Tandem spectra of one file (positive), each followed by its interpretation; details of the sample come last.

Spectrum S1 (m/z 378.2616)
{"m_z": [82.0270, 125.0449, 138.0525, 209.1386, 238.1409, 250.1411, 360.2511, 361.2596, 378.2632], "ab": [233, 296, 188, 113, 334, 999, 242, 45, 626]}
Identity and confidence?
Best ion formula, uncertain: C20H37NNaO4+. This ion alone may not settle the call. Observed at 4.0 min.

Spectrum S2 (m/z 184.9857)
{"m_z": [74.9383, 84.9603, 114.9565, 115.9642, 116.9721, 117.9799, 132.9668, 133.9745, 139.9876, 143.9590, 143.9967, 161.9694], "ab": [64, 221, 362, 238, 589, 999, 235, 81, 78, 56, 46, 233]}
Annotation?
Reads as inorganic or metal-containing ion. (p = 0.80). Observed at 4.1 min.

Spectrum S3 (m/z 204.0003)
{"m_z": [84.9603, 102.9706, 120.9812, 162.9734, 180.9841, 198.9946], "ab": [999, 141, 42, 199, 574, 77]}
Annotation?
Reads as inorganic or metal-containing ion. (p = 0.80). Observed at 4.1 min.

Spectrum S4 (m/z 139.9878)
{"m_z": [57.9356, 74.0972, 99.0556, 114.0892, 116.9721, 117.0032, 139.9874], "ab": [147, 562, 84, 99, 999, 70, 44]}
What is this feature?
Reads as inorganic or metal-containing ion. This scan alone may not settle the call. (p = 0.78). Observed at 4.1 min.

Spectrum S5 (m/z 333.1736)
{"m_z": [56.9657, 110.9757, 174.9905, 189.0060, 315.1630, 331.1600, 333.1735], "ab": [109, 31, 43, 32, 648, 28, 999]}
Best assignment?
Formula candidates: C16H29O5S+ 0.18. Losses from the precursor: H2O to 315.1630. Observed at 4.2 min.

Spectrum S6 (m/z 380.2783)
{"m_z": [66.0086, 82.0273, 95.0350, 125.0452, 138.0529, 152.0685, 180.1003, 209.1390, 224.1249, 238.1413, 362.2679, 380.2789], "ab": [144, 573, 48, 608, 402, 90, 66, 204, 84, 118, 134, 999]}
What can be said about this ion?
Losses from the precursor: H2O to 362.2679. Low-mass fragments fit 95.0350 C3H3N4+. Observed at 4.3 min.

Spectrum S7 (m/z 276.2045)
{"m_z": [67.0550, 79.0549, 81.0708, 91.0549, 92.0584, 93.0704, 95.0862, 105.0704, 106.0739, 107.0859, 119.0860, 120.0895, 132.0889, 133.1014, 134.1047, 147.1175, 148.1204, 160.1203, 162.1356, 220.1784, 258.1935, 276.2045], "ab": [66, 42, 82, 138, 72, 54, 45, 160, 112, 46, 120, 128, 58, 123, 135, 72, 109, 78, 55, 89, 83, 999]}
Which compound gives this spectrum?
Ion formula C18H27O2+; adduct and structure open. The selected precursor is its M+1 isotope peak. (p = 0.98). Observed at 4.3 min.

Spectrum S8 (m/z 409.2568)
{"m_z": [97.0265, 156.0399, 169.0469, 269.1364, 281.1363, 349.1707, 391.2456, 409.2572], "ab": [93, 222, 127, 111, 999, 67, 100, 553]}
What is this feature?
Best ion formula, uncertain: C21H38NaO6+. (p = 0.67). Observed at 4.4 min.
Annotated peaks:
- 97.0265 C3H6NaO2+
- 169.0469 C6H10NaO4+
- 269.1364 C12H22NaO5+ (loss of C9H16O)
- 281.1363 C13H22NaO5+ (loss of C8H16O)
- 391.2456 C21H36NaO5+ (loss of H2O)
- 409.2572 C21H38NaO6+ precursor

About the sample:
Sample origin: Omphalea bracteata
Acquired on: Q Exactive
Study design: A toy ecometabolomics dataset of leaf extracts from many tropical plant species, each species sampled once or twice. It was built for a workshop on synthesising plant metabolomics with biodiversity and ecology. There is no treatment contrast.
Material: leaves
Method: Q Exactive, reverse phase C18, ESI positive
Extract: ethyl acetate (100%)
Data set: sdiv ecometabolomics toydataset
Accession: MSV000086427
